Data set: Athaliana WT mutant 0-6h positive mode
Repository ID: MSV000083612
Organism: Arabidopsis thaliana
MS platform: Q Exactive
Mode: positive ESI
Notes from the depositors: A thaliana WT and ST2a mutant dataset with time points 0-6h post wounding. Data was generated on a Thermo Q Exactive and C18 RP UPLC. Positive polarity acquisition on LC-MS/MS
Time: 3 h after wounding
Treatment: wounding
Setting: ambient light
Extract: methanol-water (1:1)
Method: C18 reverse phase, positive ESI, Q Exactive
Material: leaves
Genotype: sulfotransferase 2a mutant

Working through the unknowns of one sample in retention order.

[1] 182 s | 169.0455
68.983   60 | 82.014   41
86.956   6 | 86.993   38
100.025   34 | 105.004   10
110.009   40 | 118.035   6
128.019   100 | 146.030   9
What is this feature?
Reads as magnesium adduct ion (MgC5H9N2O3+). Estimated probability 0.87.

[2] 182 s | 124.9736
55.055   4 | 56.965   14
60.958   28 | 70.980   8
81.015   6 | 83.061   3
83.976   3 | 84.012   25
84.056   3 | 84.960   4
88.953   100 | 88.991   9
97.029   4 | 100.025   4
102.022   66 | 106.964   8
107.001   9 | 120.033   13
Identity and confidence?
Precursor loses 2 H2O to 88.953, CH2O2 + H2O to 60.958.

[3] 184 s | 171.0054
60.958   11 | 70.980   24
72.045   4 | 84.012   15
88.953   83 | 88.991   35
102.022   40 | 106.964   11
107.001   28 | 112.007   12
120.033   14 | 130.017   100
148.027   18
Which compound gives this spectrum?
Reads as calcium adduct ion (CaC2H8N2O3Na+). Estimated probability 0.55.

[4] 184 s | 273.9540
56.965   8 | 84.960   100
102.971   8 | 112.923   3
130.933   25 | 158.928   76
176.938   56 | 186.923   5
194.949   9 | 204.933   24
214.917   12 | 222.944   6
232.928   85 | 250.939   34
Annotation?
Likely inorganic or metal-containing ion. Estimated probability 0.80.

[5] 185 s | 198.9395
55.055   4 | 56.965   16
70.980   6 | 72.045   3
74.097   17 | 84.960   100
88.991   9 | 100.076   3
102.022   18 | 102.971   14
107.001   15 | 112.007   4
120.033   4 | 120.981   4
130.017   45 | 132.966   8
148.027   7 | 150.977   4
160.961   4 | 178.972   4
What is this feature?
Reads as calcium adduct ion (CaCH3O9+). Estimated probability 0.56.

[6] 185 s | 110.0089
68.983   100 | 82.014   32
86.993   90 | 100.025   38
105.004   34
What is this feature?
Reads as magnesium adduct ion (MgC3H4NO2+). Estimated probability 0.97.

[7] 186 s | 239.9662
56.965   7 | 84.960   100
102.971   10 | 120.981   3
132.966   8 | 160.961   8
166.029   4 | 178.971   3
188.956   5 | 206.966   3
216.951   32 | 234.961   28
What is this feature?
Likely inorganic or metal-containing ion. Estimated probability 0.80.

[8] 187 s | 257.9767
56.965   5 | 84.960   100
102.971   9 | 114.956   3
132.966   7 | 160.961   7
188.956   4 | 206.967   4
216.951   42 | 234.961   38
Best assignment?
Likely inorganic or metal-containing ion. Estimated probability 0.80.

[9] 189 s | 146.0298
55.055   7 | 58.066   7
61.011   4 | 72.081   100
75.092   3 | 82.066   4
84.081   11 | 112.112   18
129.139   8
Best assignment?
Unknown.

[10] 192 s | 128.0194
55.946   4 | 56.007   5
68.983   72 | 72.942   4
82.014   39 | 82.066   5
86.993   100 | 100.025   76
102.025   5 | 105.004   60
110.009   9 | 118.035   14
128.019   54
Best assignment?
Reads as magnesium adduct ion (MgC3H6NO3+). Estimated probability 0.82.

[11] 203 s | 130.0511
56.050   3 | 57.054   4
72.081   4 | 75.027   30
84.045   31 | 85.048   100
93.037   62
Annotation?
Precursor loses CH2O2 to 84.045. Small ions: 84.045 C4H6NO+. Commonly read as 84.045 (glutamate or glutamine fragment), though other structures fit.

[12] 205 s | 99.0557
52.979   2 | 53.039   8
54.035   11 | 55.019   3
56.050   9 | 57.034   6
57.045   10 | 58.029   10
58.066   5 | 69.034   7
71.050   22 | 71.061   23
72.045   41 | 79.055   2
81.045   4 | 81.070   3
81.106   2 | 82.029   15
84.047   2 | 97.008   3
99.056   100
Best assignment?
C4H7N2O+; most likely C4H6N2O as [M+H]+. No structure assigned. Estimated probability 0.85.
Structure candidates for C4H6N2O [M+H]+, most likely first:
4H-1,4-oxazin-3-amine, NC1=COC=CN1, p=5%
3-Amino-5-methylisoxazole, Cc1cc(N)no1, p=5%
other, p=90%
Fragment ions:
99.056 C4H7N2O+ precursor
82.029 C4H4NO+
81.045 C4H5N2+
72.045 C3H6NO+
71.061 C3H7N2+
58.029 C2H4NO+
57.045 C2H5N2+
57.034 C3H5O+
56.050 C3H6N+
55.019 C3H3O+
54.035 C3H4N+

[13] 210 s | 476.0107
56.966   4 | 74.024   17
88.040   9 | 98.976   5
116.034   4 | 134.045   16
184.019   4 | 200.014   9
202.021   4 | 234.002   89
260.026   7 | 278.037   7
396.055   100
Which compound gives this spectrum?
[M+K]+ of C12H23NO10S3; a weak lead is Glucoraphanin, C[S+]([O-])CCCCC(=NOS(=O)(=O)O)SC1OC(CO)C(O)C(O)C1O or something close to it. Likely class: Organooxygen compounds. Estimated probability 0.69.
Structure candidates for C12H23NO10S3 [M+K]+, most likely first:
Glucoraphanin, C[S+]([O-])CCCCC(=NOS(=O)(=O)O)SC1OC(CO)C(O)C(O)C1O, p=24%
other, p=76%
Fragment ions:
396.055 C12H23KNO7S2+
278.037 C6H16NO7S2+
260.026 C6H14NO6S2+
200.014 C6H11KNO2S+
134.045 C4H8NO4+
98.976 H3O4S+
88.040 C3H6NO2+
74.024 C2H4NO2+

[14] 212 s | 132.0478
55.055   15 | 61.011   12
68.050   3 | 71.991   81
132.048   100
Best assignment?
Ion formula probably C5H10NOS+. May be an in-source fragment. Estimated probability 0.82.
Fragment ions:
132.048 C5H10NOS+ precursor
71.991 C2H2NS+
61.011 C2H5S+
55.055 C4H7+

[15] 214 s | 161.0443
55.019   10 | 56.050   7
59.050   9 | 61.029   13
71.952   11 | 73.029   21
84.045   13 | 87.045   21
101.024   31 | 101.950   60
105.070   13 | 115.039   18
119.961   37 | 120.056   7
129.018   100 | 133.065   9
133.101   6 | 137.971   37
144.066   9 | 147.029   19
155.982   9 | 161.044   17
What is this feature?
C6H9O5+; most likely C6H8O5 as [M+H]+. No structure assigned. Estimated probability 0.85.
Fragment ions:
161.044 C6H9O5+ precursor
147.029 C5H7O5+
129.018 C5H5O4+
115.039 C5H7O3+
101.024 C4H5O3+
87.045 C4H7O2+
73.029 C3H5O2+
61.029 C2H5O2+
59.050 C3H7O+
55.019 C3H3O+

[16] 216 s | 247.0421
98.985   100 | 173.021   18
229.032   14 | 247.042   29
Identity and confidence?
C7H12NaO8+; most likely C7H12O8 as [M+Na]+. No structure assigned. A better scan would help confirm this. Estimated probability 0.83.
Structure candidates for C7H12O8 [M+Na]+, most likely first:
2,3-dihydroxy-3-(3,4,5-trihydroxyoxolan-2-yl)propanoic acid, O=C(O)C(O)C(O)C1OC(O)C(O)C1O, p=9%
2,3,4,5,6-pentahydroxy-7-oxoheptanoic acid, O=CC(O)C(O)C(O)C(O)C(O)C(=O)O, p=7%
2,3,4,5-tetrahydroxyheptanedioic acid, O=C(O)CC(O)C(O)C(O)C(O)C(=O)O, p=5%
other, p=79%
Fragment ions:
247.042 C7H12NaO8+ precursor
229.032 C7H10NaO7+

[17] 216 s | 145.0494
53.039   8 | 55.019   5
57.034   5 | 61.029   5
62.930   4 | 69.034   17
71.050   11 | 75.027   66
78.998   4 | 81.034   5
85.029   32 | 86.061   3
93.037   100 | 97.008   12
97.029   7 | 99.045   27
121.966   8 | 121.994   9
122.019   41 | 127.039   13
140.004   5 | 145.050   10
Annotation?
Composition C6H9O4+; not identified further. Some main peaks are unassigned, so the spectrum may be mixed.

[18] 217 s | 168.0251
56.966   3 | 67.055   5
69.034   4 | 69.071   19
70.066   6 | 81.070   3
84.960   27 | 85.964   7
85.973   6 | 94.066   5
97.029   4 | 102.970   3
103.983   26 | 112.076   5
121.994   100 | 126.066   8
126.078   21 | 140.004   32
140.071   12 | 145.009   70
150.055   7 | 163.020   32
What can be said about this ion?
Unassigned.

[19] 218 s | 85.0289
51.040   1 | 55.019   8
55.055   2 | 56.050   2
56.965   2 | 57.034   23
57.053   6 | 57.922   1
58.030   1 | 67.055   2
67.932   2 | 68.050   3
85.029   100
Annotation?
C4H5O2+; most likely C4H4O2 as [M+H]+. No structure assigned. Estimated probability 0.85.
Structure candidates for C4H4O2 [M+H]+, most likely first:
2(5H)-Furanone, O=C1C=CCO1, p=14%
other, p=86%
Fragment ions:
85.029 C4H5O2+ precursor
57.034 C3H5O+
55.019 C3H3O+

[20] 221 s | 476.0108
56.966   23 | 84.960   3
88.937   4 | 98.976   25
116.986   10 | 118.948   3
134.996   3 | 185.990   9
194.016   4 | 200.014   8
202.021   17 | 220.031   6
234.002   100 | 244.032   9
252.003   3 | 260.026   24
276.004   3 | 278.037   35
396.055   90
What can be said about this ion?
[M+K]+ of C12H23NO10S3; a weak lead is Glucoraphanin, C[S+]([O-])CCCCC(=NOS(=O)(=O)O)SC1OC(CO)C(O)C(O)C1O or something close to it. Likely class: Organooxygen compounds. Estimated probability 0.61.
Structure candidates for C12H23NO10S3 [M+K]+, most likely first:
Glucoraphanin, C[S+]([O-])CCCCC(=NOS(=O)(=O)O)SC1OC(CO)C(O)C(O)C1O, p=24%
other, p=76%
Fragment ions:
278.037 C6H16NO7S2+
260.026 C6H14NO6S2+
234.002 C5H9KNO7+
220.031 C3H10NO10+
98.976 H3O4S+

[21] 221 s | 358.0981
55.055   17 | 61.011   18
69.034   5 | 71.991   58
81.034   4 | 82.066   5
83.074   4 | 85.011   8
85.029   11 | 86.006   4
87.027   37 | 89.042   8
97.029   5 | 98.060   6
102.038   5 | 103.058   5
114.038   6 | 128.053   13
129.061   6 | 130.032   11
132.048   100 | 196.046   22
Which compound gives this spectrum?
[M+H]+ of C12H23NO7S2; a weak lead is CS(=O)CCCCC(=NO)SC1OC(CO)C(O)C(O)C1O or something close to it. Likely class: Organooxygen compounds. Estimated probability 0.55.
Structure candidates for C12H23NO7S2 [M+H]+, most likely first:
CS(=O)CCCCC(=NO)SC1OC(CO)C(O)C(O)C1O, p=41%
other, p=59%
Fragment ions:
132.048 C5H10NOS+
130.032 C5H8NOS+
128.053 C6H10NS+
114.038 C5H8NS+
103.058 C5H11S+
102.038 C4H8NS+
98.060 C5H8NO+
97.029 C5H5O2+
89.042 C4H9S+
87.027 C4H7S+
85.029 C4H5O2+
85.011 C4H5S+
82.066 C5H8N+
71.991 C2H2NS+
69.034 C4H5O+
61.011 C2H5S+
55.055 C4H7+

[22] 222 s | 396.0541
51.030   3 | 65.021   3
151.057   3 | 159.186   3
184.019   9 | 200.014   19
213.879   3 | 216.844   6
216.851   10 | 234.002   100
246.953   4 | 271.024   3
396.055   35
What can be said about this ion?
C12H23KNO7S2+; most likely C12H23NO7S2 as [M+K]+. No structure assigned. Likely class: Organooxygen compounds. Another ion of the same compound would help confirm this. Estimated probability 0.85.
Fragment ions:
396.055 C12H23KNO7S2+ precursor
200.014 C6H11KNO2S+
184.019 C6H11KNOS+
